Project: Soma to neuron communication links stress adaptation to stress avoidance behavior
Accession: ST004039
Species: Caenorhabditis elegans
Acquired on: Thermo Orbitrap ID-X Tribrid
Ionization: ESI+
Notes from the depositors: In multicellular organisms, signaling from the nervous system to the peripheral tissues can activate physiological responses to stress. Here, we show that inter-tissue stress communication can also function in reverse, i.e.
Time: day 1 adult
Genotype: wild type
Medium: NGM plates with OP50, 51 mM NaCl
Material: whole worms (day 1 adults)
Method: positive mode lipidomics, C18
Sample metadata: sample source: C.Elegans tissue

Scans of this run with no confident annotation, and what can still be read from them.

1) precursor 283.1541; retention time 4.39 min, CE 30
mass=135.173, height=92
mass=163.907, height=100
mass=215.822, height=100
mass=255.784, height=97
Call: Ion formula probably C15H23O5+. This ion alone may not settle the call. Much of the strong signal is not assigned to this ion. The spectrum may be mixed.

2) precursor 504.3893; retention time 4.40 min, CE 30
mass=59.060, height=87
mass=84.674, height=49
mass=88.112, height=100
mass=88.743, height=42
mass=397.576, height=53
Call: Ion formula C27H54NO7+; adduct and structure open. This scan alone may not settle the call. Much of the strong signal is not assigned to this ion. The spectrum may be mixed.

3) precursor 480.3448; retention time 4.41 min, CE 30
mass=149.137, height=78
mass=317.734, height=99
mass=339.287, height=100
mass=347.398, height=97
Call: Ion formula probably C26H51KNO4+. This ion alone may not settle the call. Much of the strong signal is not assigned to this ion. The spectrum may be mixed.

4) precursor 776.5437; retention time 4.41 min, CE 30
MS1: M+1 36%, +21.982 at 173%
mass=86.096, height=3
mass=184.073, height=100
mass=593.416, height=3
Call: A weak lead: PS 35:1, C41H78NO10P, [M+H]+.

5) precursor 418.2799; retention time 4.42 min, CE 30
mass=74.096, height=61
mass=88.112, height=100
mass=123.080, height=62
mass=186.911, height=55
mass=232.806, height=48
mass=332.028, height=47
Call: Ion formula C21H40NO7+; adduct and structure open. This scan alone may not settle the call. The spectrum may be mixed.

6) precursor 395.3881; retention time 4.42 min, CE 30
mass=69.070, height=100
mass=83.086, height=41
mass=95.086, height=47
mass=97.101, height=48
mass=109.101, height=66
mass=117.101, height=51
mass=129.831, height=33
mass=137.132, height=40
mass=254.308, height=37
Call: Ion formula probably C26H51O2+. The spectrum may be mixed.

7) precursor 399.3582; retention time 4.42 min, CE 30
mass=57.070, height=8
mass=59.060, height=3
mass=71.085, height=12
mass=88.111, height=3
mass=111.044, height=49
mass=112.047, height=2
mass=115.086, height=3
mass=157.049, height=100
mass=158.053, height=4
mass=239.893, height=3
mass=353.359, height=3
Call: By mass alone: 157.049 C7H9O4+, 111.044 C6H7O2+, 71.085 C5H11+, 57.070 C4H9+. No formula scored well. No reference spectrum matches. The spectrum may be mixed.

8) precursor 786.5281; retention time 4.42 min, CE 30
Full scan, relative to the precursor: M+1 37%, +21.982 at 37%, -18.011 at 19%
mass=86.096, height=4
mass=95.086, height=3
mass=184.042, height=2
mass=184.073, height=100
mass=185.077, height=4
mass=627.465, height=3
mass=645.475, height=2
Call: Ion formula probably C42H77NO10P+. Likely class: Glycerophospholipids.

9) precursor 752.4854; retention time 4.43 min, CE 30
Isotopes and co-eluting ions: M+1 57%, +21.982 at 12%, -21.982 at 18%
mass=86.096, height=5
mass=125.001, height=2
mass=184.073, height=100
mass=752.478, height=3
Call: Ion formula probably C41H71NO9P+. This ion alone may not settle the call.

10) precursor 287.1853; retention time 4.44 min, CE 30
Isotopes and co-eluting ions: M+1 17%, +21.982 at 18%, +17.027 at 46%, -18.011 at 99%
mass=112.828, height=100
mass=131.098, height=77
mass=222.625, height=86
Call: Ion formula probably C15H27O5+. This ion alone may not settle the call. Much of the strong signal is not assigned to this ion.

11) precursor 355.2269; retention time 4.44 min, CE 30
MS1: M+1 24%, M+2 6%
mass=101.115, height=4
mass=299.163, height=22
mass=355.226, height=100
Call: Precursor loses C4H8 to 299.163. Ion formula probably C23H31O3+. This scan alone may not settle the call.

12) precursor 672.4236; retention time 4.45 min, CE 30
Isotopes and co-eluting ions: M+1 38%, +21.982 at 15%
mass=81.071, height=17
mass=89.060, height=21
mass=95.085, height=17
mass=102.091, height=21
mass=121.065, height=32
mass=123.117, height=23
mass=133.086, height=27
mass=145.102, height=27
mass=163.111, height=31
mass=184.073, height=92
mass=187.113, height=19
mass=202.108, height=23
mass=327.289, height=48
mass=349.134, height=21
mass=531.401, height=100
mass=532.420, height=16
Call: By mass alone: 163.111 C11H15O+, 133.086 C6H13O3+, 123.117 C9H15+, 121.065 C8H9O+, 102.091 C5H12NO+. Often a marker: 133.086 (polyethylene glycol unit); isomers are possible. No formula scored well. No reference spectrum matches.

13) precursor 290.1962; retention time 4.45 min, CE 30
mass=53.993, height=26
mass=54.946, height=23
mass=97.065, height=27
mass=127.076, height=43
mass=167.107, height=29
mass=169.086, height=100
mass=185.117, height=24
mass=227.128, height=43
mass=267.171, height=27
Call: Ion C14H28NO5+, likely [M+NH4]+ of C14H24O5; structure open. Much of the strong signal is not assigned to this ion. The spectrum may be mixed.

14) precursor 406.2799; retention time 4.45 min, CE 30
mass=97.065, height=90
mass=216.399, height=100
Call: Ion formula probably C20H40NO7+. This scan alone may not settle the call. Much of the strong signal is not assigned to this ion. The spectrum may be mixed.

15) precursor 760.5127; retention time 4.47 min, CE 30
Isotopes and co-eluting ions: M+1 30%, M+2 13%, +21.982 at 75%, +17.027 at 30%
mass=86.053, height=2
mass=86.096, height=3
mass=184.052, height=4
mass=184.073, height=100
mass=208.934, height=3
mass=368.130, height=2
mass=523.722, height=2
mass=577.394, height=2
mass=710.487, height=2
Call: A weak lead: PS 34:2, C40H74NO10P, [M+H]+.

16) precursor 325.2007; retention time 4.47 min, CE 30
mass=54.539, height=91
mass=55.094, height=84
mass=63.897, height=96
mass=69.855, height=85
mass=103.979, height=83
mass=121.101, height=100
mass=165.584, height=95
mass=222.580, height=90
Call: Ion formula C18H29O5+; adduct and structure open. This scan alone may not settle the call. Much of the strong signal is not assigned to this ion. The spectrum may be mixed.

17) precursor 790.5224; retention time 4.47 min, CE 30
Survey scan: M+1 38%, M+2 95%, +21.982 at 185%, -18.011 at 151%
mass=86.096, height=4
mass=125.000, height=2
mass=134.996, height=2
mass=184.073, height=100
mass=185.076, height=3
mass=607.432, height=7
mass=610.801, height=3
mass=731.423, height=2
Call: Ion formula probably C41H77NO11P+.

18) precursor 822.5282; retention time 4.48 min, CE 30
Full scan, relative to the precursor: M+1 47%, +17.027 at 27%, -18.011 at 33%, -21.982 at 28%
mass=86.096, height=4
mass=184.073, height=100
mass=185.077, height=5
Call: Ion formula probably C45H77NO10P+.

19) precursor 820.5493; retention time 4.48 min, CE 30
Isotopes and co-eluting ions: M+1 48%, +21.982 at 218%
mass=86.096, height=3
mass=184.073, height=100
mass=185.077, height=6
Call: Probably PC 38:7;O, C46H78NO9P, as [M+H]+.

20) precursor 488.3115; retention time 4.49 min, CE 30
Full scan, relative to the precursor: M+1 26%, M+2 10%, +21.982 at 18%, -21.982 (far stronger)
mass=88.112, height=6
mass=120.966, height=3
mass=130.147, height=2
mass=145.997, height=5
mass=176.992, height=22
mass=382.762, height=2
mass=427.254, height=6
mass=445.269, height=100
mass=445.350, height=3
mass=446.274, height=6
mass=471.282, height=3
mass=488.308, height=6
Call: Probably LPE O-18:1, C23H48NO6P, as [M+Na]+.

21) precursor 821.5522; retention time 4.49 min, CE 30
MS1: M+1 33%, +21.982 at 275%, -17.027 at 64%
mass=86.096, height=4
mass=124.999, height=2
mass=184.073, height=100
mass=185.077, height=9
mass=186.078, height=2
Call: Probably PC 38:7;O, C46H78NO9P, as [M+H]+. The selected precursor is its M+1 isotope peak.

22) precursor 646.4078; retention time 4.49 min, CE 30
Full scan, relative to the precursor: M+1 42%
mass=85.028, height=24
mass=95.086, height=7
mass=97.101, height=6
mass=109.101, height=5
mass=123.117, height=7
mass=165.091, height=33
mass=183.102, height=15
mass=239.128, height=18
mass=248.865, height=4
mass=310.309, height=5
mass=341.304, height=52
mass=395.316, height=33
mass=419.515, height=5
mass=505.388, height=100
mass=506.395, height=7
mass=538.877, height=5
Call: Precursor loses C2H8NO4P to 505.388. Ion formula probably C33H61NO9P+.
